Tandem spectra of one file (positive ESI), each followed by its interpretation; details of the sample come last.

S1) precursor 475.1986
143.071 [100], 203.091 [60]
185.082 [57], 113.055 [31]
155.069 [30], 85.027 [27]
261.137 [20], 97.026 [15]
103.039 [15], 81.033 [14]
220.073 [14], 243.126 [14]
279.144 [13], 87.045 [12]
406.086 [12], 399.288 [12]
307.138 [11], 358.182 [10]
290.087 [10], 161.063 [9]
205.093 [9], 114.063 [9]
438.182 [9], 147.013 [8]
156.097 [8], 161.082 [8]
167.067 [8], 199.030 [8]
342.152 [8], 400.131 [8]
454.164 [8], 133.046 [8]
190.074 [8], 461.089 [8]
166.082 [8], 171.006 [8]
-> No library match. No formula scored well. By mass alone: 143.071 C7H11O3+, 103.039 C4H7O3+, 87.045 C4H7O2+. Elutes at 0.7 min.

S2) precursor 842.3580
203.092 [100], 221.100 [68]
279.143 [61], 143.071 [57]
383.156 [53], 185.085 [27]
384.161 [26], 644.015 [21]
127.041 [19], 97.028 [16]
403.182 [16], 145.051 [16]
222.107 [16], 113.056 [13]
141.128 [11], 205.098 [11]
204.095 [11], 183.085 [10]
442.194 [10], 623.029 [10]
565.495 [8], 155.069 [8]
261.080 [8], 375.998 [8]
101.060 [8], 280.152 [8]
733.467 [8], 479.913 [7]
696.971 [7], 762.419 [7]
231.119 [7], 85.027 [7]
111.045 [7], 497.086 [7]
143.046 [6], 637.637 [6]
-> Ion C33H61O24+, likely [M+H]+ of C33H60O24; structure open. What was isolated is the M+1 isotope of that ion. Estimated probability 0.71. Elutes at 1.8 min.

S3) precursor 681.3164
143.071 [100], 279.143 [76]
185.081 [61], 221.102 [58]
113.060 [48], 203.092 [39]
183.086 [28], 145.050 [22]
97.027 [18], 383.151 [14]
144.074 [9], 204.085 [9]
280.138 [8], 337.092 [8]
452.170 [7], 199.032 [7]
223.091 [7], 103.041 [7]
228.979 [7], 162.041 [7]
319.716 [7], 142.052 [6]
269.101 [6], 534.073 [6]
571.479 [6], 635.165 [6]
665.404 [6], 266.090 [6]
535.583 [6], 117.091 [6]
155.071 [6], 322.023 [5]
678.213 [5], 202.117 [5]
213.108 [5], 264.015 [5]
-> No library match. No formula scored well. By mass alone: 155.071 C8H11O3+, 143.071 C7H11O3+. Elutes at 2.0 min.

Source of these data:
Species: Homo sapiens
Acquired on: maXis
Study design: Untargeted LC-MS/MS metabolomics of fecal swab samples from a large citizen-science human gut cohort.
Material: feces
Clinical group: unhealthy (not otherwise specified)
Extract: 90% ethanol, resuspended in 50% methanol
Dataset: AmericanGut3K dataset
Keywords: Fecal
Accession: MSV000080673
